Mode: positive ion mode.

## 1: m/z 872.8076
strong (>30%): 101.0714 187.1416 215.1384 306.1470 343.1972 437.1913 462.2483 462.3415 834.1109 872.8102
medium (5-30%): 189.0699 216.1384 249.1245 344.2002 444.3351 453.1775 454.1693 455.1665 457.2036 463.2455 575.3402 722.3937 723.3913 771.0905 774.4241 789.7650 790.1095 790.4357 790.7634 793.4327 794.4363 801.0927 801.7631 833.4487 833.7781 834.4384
By mass alone: 101.0714 C4H9N2O+. No formula scored well. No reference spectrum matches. It comes off at 367 s.

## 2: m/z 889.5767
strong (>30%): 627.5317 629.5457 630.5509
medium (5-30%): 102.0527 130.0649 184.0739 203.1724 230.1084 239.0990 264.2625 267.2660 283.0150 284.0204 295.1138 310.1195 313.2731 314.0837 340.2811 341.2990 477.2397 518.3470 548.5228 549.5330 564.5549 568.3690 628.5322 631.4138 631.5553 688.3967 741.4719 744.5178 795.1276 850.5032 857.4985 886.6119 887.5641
Probably PI 38:3, C47H85O13P, as [M+H]+. It comes off at 399 s.
Peak formulas, by exact mass: m/z 631.4138 C30H64O11P+; m/z 629.5457 C41H73O4+; m/z 627.5317 C41H71O4+; m/z 313.2731 C19H37O3+; m/z 283.0150 C15H8O4P+; m/z 267.2660 C18H35O+

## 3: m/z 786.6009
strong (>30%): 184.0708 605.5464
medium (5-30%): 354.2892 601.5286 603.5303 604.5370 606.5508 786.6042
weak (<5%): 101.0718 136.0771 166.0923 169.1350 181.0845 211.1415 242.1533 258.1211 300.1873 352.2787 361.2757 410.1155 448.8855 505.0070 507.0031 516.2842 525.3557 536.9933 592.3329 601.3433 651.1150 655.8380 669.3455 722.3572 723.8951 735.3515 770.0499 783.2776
Tentative composition C44H85NO8P+. A better scan would help confirm this. It comes off at 337 s.
Peak formulas, by exact mass: m/z 786.6042 C44H85NO8P+ (precursor); m/z 605.5464 C39H73O4+ (loss of C5H12NO4P); m/z 603.5303 C39H71O4+ (loss of C5H14NO4P); m/z 601.5286 C36H74O4P+ (loss of C8H11NO4)

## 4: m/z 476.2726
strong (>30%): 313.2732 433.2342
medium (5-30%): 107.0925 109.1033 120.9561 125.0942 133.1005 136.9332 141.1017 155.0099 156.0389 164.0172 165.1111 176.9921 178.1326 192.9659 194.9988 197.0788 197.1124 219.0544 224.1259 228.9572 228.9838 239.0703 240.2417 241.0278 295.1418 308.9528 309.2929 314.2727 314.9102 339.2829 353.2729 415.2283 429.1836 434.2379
Ion formula C21H44NNaO7P+; adduct and structure open. It comes off at 405 s.

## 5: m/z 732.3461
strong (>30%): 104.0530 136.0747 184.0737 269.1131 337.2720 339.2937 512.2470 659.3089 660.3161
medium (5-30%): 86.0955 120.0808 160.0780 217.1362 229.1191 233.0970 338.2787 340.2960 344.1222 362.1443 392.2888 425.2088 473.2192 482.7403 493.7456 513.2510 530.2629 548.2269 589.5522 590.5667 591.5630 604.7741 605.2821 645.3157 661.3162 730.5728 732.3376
By mass alone: 120.0808 C8H10N+, 86.0955 C5H12N+. Often a marker: 120.0808 (phenylalanine immonium); isomers are possible. Tentative formulas, best first: C41H54N3O5S2+ (87% of fragment height). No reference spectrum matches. It comes off at 353 s.

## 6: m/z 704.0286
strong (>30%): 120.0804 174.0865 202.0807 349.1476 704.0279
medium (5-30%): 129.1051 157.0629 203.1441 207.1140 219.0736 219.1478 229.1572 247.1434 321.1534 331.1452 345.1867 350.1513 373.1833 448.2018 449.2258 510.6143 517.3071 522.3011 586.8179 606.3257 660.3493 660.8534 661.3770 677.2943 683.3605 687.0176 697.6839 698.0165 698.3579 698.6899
By mass alone: 174.0865 C6H12N3O3+, 120.0804 C8H10N+. Often a marker: 120.0804 (phenylalanine immonium); isomers are possible. No formula scored well. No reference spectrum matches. It comes off at 302 s.

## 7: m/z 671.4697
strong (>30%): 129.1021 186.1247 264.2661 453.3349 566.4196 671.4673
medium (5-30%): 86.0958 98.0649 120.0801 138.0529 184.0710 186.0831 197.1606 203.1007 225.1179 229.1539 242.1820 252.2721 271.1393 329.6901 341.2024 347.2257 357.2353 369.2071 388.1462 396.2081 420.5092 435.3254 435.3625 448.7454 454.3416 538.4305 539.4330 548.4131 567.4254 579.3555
C33H63N6O8+; most likely C33H62N6O8 as [M+H]+. No structure assigned. A better scan would help confirm this. It comes off at 361 s.
Peak formulas, by exact mass: m/z 671.4673 C33H63N6O8+ (precursor); m/z 396.2081 C14H30N5O8+; m/z 388.1462 C14H22N5O8+; m/z 357.2353 C16H31N5O4+•; m/z 341.2024 C12H29N4O7+; m/z 271.1393 C11H19N4O4+; m/z 229.1539 C11H21N2O3+; m/z 225.1179 C6H17N4O5+; m/z 138.0529 C5H6N4O+•; m/z 129.1021 C6H13N2O+; m/z 120.0801 C8H10N+; m/z 86.0958 C5H12N+

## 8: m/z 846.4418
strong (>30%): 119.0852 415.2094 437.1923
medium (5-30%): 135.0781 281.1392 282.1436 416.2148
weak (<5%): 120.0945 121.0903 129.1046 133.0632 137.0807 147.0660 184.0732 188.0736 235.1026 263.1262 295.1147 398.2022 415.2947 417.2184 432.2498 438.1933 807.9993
Tentative composition C48H64NO12+. This ion alone may not settle the call. It comes off at 366 s.
Peak formulas, by exact mass: m/z 437.1923 C26H29O6+; m/z 415.2094 C24H31O6+; m/z 281.1392 C18H19NO2+•; m/z 119.0852 C9H11+

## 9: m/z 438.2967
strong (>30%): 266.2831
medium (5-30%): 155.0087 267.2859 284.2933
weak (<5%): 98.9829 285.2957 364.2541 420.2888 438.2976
Tentative composition C21H45NO6P+. This ion alone may not settle the call. It comes off at 415 s.
Peak formulas, by exact mass: m/z 438.2976 C21H45NO6P+ (precursor); m/z 284.2933 C18H38NO+ (loss of C3H7O5P); m/z 266.2831 C18H36N+ (loss of C3H9O6P)

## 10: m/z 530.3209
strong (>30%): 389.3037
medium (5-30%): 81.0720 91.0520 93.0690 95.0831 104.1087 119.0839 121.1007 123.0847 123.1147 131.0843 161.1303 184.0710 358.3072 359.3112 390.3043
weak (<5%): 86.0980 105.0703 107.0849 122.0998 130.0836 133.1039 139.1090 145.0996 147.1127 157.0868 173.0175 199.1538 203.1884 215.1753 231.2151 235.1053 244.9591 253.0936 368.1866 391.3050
Tentative composition C27H49NO7P+. Class: Glycerophospholipids. It comes off at 415 s.
Peak formulas, by exact mass: m/z 389.3037 C25H41O3+ (loss of C2H8NO4P); m/z 131.0843 C10H11+; m/z 121.1007 C9H13+; m/z 107.0849 C8H11+; m/z 105.0703 C8H9+; m/z 93.0690 C7H9+

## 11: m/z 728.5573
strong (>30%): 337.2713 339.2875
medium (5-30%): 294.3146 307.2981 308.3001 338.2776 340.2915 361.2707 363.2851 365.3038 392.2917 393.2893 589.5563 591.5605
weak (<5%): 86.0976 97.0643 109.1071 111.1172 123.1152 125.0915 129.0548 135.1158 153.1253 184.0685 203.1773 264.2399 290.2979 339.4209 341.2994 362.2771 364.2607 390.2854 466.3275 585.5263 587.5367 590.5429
Probably PE O-36:3, C41H78NO7P, as [M+H]+. A better scan would help confirm this. It comes off at 393 s.
Peak formulas, by exact mass: m/z 589.5563 C39H73O3+ (loss of C2H6NO4P); m/z 365.3038 C23H41O3+; m/z 361.2707 C23H37O3+; m/z 339.2875 C21H39O3+; m/z 337.2713 C21H37O3+; m/z 307.2981 C21H39O+; m/z 294.3146 C20H40N+; m/z 111.1172 C8H15+

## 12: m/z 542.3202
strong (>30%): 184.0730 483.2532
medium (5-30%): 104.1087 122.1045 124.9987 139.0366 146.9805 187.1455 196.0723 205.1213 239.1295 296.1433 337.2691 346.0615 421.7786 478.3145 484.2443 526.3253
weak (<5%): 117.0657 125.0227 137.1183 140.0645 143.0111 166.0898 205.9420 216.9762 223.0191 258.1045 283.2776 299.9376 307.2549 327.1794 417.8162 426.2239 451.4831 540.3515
Tentative composition C26H50NNaO7P+. Class: Glycerophospholipids. It comes off at 394 s.
Peak formulas, by exact mass: m/z 337.2691 C19H38NaO3+; m/z 205.1213 C13H17O2+; m/z 146.9805 C2H5NaO4P+; m/z 139.0366 C5H8NaO3+; m/z 125.0227 C6H5O3+

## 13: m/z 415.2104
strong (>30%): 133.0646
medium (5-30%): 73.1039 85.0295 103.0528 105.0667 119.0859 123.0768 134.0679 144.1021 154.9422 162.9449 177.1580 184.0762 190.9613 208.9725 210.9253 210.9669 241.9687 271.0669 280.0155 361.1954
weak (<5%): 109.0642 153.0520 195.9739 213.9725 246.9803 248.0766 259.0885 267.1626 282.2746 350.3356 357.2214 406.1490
C24H31O6+; most likely C24H30O6 as [M+H]+. No structure assigned. It comes off at 403 s.
Peak formulas, by exact mass: m/z 133.0646 C9H9O+; m/z 119.0859 C9H11+; m/z 109.0642 C7H9O+

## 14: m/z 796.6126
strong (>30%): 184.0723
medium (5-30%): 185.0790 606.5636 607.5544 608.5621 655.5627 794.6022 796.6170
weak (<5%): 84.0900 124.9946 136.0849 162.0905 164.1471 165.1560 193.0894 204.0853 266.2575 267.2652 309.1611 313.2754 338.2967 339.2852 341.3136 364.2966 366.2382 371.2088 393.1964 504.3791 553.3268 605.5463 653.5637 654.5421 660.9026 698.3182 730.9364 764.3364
Tentative composition C44H88NNaO7P+. This ion alone may not settle the call. It comes off at 412 s.

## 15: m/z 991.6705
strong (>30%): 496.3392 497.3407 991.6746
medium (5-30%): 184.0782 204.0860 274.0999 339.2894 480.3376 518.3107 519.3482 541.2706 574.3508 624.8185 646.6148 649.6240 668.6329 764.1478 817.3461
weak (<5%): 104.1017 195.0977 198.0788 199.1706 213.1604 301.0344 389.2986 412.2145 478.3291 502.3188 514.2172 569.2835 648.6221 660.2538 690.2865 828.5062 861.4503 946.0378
Ion formula C48H101N2O14P2+; adduct and structure open. A better scan would help confirm this. It comes off at 408 s.
Peak formulas, by exact mass: m/z 991.6746 C48H101N2O14P2+ (precursor); m/z 668.6329 C45H82NO2+; m/z 569.2835 C22H51O12P2+; m/z 389.2986 C20H41N2O5+; m/z 339.2894 C21H39O3+; m/z 204.0860 C8H14NO5+; m/z 195.0977 C6H15N2O5+

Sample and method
Source: Homo sapiens
Acquired on: maXis
Material: sputum
Clinical group: cystic fibrosis
Extract: ethyl acetate and methanol
Method: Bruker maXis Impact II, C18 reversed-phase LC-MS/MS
Dataset: Longitudinal CF Sputum Samples
Tags: Cystic Fibrosis
